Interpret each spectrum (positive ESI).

{"Id": 1, "Pepmass": 780.3972, "ChargeState": "1+", "data": {"111.0435": [11, "C6H7O2+"], "169.0851": [17, "C9H13O3+"], "187.0956": [100, "C9H15O4+"], "227.1267": [20, "C12H19O4+"], "245.1372": [35, "C12H21O5+"], "373.1835": [62, "C18H29O8+"], "431.2249": [13, "C21H35O9+"], "559.2724": [12, "C27H43O12+"]}}
Assignment: C36H62NO17+; most likely C36H58O17 as [M+NH4]+. No structure assigned. Retention time: 536 s.

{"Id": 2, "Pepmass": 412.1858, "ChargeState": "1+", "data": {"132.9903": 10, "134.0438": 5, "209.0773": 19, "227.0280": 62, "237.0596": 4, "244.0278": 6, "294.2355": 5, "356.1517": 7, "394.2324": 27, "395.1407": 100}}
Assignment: Ion formula probably C21H31ClNO5+. A better scan would help confirm this. Much of the strong signal is not assigned to this ion. Retention time: 553 s.

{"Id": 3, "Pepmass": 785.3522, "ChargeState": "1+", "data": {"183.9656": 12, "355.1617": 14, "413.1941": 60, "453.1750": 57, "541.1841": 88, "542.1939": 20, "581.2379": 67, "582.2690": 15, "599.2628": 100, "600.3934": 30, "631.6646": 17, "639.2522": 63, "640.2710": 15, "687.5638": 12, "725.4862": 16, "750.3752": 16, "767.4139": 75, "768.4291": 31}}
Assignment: The ion is C36H58NaO17+. A better scan would help confirm this. Retention time: 543 s.

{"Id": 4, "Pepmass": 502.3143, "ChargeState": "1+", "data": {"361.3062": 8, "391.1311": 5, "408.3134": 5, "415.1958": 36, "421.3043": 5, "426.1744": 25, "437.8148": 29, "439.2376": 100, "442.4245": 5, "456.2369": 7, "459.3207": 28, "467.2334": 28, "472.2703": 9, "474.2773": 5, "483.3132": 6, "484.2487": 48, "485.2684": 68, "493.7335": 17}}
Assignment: The ion is C29H44NO6+. A better scan would help confirm this. Much of the strong signal is not assigned to this ion. Retention time: 595 s.

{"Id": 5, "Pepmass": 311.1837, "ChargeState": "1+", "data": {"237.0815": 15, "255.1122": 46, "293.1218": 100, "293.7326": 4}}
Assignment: Ion formula probably C17H27O5+. A better scan would help confirm this. Much of the strong signal is not assigned to this ion. Retention time: 564 s.

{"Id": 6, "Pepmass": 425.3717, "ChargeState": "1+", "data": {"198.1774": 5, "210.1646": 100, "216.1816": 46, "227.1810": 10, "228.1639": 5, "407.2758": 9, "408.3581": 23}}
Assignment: Ion formula probably C25H49N2O3+. A better scan would help confirm this. Much of the strong signal is not assigned to this ion. Retention time: 604 s.

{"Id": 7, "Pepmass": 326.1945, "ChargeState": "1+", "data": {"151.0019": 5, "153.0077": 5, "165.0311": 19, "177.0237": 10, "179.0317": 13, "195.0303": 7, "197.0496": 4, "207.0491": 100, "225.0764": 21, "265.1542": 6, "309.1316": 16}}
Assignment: The ion is C17H28NO5+. A better scan would help confirm this. Much of the strong signal is not assigned to this ion. Retention time: 607 s.

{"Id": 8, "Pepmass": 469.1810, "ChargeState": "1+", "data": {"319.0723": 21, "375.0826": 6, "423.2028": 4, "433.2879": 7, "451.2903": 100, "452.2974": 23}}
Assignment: Ion formula probably C24H30NaO8+. A better scan would help confirm this. Much of the strong signal is not assigned to this ion. Retention time: 544 s.

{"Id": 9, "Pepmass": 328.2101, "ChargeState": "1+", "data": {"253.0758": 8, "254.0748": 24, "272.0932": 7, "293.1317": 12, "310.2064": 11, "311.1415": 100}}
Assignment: Ion formula probably C17H30NO5+. A better scan would help confirm this. Much of the strong signal is not assigned to this ion. Retention time: 541 s.

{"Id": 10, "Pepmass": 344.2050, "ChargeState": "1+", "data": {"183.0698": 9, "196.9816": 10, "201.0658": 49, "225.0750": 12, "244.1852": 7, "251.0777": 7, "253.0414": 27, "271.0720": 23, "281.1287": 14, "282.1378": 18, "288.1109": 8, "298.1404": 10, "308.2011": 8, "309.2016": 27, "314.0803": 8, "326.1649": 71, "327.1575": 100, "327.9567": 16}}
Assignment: Ion formula probably C17H30NO6+. A better scan would help confirm this. Much of the strong signal is not assigned to this ion. Retention time: 558 s.

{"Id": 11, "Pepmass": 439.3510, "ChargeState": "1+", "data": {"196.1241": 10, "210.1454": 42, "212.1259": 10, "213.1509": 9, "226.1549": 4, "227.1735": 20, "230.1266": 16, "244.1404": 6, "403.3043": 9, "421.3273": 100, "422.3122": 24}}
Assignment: The ion is C25H47N2O4+. A better scan would help confirm this. Much of the strong signal is not assigned to this ion. Retention time: 570 s.

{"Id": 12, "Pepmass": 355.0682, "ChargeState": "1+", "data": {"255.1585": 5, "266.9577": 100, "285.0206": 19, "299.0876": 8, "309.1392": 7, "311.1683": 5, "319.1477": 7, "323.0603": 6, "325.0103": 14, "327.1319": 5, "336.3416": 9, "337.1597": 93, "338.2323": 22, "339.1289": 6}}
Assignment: Ion formula probably C8H19O15+. Possibly formed in the source. Much of the strong signal is not assigned to this ion. Retention time: 535 s.

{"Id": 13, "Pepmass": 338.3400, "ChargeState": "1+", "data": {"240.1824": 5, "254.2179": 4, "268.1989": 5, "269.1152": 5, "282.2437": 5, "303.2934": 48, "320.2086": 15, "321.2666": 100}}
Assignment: The ion is C22H44NO+. A better scan would help confirm this. Much of the strong signal is not assigned to this ion. Retention time: 588 s.

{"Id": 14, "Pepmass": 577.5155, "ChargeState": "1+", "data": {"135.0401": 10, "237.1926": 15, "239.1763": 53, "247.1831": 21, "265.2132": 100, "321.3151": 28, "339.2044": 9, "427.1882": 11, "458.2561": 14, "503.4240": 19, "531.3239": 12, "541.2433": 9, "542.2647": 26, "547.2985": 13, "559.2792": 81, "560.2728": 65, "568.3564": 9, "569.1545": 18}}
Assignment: The ion is C37H69O4+. A better scan would help confirm this. Much of the strong signal is not assigned to this ion. Retention time: 585 s.

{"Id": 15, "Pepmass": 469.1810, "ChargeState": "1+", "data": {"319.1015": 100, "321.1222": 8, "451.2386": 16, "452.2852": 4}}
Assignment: Ion formula probably C24H30NaO8+. A better scan would help confirm this. Much of the strong signal is not assigned to this ion. Retention time: 614 s.

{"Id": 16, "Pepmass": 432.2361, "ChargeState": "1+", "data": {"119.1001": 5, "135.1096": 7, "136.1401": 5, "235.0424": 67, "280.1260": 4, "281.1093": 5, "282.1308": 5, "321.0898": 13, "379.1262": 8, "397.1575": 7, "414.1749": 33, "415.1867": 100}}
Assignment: Ion formula probably C24H34NO6+. A better scan would help confirm this. Much of the strong signal is not assigned to this ion. Retention time: 594 s.

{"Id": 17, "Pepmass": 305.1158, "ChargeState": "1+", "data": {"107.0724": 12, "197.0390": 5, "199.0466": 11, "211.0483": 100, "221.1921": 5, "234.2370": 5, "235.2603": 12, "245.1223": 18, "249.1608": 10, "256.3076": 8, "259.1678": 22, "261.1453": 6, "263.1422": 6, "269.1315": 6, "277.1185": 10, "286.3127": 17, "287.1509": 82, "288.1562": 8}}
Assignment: Ion formula probably C20H17O3+. A better scan would help confirm this. Much of the strong signal is not assigned to this ion. Retention time: 555 s.

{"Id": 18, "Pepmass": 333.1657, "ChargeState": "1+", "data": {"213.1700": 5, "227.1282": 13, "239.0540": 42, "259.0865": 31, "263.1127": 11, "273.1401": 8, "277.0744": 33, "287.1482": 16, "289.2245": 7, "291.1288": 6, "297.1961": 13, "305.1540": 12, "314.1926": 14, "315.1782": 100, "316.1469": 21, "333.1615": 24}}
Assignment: Ion formula probably C17H26NaO5+. A better scan would help confirm this. Much of the strong signal is not assigned to this ion. Retention time: 566 s.

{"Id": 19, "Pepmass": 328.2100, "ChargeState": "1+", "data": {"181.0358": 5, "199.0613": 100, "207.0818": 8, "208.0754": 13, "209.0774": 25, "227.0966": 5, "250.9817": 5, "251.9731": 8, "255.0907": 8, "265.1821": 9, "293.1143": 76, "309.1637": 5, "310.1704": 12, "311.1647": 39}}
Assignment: Ion formula probably C17H30NO5+. A better scan would help confirm this. Much of the strong signal is not assigned to this ion. Retention time: 609 s.

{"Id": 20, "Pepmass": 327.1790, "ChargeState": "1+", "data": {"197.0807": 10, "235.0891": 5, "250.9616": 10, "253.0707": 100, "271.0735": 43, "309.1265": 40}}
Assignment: Ion formula probably C17H27O6+. A better scan would help confirm this. Much of the strong signal is not assigned to this ion. Retention time: 547 s.

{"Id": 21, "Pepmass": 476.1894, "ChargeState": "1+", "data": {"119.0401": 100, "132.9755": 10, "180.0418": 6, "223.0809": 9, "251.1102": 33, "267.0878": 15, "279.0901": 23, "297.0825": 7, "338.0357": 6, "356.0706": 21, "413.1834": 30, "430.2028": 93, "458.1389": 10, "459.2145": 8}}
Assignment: Ion formula probably C24H30NO9+. A better scan would help confirm this. Retention time: 620 s.

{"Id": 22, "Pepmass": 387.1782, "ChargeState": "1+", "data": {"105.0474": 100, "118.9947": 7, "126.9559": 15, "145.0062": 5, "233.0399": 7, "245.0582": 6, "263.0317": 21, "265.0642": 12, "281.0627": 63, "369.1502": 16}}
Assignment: Ion formula probably C22H27O6+. A better scan would help confirm this. Much of the strong signal is not assigned to this ion. Retention time: 565 s.

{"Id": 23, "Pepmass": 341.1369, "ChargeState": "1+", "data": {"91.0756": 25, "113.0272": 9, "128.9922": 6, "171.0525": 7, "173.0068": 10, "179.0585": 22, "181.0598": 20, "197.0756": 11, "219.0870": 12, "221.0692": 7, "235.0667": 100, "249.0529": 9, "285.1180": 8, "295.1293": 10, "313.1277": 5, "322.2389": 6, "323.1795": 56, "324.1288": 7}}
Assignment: Ion formula probably C20H21O5+. A better scan would help confirm this. Much of the strong signal is not assigned to this ion. Retention time: 621 s.

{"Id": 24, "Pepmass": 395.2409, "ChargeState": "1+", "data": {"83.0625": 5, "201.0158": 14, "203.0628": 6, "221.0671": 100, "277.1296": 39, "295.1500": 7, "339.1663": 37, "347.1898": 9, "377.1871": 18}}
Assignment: Ion formula probably C22H35O6+. Another ion of the same compound would help confirm this. Much of the strong signal is not assigned to this ion. Retention time: 578 s.

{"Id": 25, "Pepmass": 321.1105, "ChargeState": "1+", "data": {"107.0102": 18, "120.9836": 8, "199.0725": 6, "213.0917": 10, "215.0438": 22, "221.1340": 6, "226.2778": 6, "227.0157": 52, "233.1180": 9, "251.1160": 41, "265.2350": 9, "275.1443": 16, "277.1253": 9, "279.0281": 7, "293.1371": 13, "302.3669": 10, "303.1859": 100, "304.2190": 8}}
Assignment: The ion is C20H17O4+. A better scan would help confirm this. Much of the strong signal is not assigned to this ion. Retention time: 556 s.

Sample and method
Sample origin: Homo sapiens
Mass spectrometer: LTQ Orbitrap Velos
Preparation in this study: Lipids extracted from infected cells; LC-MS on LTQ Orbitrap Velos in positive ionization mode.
Material: cells
Time: 12 h post-infection
Dose: MOI 5
Strain: 2B4
Treatment: icSARS-CoV infection
Method: lipidomics, positive ionization, LTQ Orbitrap Velos
Project: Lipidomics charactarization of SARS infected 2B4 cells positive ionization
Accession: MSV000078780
